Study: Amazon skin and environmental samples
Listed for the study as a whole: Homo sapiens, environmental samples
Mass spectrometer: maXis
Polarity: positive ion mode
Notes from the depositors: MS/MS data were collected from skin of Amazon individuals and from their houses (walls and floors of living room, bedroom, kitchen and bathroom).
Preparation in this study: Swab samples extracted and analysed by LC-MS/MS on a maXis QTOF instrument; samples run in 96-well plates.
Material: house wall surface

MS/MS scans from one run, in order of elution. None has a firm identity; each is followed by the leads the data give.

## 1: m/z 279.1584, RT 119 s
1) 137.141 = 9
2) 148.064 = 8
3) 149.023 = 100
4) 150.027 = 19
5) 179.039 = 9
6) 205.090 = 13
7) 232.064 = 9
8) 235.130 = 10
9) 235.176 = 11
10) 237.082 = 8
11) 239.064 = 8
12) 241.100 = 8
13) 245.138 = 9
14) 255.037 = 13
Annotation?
[M+H]+ of C16H22O4; a weak lead is Dibutyl phthalate, CCCCOC(=O)c1ccccc1C(=O)OCCCC or something close to it. Class: Benzene and substituted derivatives. (p = 0.52).
Assigned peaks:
149.023 C8H5O3+
Structure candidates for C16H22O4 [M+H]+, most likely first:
Dibutyl phthalate, CCCCOC(=O)c1ccccc1C(=O)OCCCC (0.10)
Dibutyl terephthalate, CCCCOC(=O)c1ccc(C(=O)OCCCC)cc1 (0.03)
Diisobutyl phthalate, CC(C)COC(=O)c1ccccc1C(=O)OCC(C)C (0.03)
Octyl hydrogen phthalate, CCCCCCCCOC(=O)c1ccccc1C(=O)O (0.03)
something else (0.81)

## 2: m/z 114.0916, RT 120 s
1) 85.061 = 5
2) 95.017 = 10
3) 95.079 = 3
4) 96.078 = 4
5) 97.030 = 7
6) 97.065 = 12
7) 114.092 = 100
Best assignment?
Tentative composition C6H12NO+.

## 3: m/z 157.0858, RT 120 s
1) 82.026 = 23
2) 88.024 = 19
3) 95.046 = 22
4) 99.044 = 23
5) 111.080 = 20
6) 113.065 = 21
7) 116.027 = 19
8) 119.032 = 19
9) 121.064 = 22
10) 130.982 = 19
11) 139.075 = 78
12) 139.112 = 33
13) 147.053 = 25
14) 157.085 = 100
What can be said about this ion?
The ion is C8H13O3+. Some main peaks are unassigned, so the spectrum may be mixed.

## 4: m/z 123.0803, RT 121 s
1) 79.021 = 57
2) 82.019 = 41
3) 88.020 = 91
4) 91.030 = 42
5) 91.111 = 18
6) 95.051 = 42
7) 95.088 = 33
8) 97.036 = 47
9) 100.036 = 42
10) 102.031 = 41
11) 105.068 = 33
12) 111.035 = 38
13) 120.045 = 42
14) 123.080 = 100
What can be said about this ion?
C8H11O+; most likely C8H10O as [M+H]+. No structure assigned. Some main peaks are unassigned, so the spectrum may be mixed.

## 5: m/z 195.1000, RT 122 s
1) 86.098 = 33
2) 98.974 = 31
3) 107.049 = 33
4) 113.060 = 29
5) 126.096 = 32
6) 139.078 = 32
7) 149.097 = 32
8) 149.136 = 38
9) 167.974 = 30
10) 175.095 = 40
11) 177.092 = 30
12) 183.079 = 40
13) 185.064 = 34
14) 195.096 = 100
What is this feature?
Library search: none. No confident formula. By mass alone: 107.049 C7H7O+.

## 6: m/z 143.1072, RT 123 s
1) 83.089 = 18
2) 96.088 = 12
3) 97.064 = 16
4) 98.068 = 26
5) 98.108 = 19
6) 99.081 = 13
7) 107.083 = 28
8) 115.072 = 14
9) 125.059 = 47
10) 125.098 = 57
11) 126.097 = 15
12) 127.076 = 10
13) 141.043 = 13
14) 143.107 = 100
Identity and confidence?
C8H15O2+; most likely C8H14O2 as [M+H]+. No structure assigned.

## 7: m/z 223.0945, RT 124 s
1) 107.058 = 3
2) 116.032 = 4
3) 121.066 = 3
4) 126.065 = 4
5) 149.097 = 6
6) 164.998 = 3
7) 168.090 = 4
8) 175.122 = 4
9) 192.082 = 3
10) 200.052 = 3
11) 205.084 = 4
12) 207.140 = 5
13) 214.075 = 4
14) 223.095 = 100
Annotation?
Tentative composition C10H16NaO4+.

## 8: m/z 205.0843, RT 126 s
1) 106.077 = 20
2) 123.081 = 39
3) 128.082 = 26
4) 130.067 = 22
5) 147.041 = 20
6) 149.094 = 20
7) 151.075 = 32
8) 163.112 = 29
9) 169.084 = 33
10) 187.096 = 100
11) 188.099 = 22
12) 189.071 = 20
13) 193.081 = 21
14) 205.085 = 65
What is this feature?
Tentative composition C10H14NaO3+. This scan alone may not settle the call. Some main peaks are unassigned, so the spectrum may be mixed.
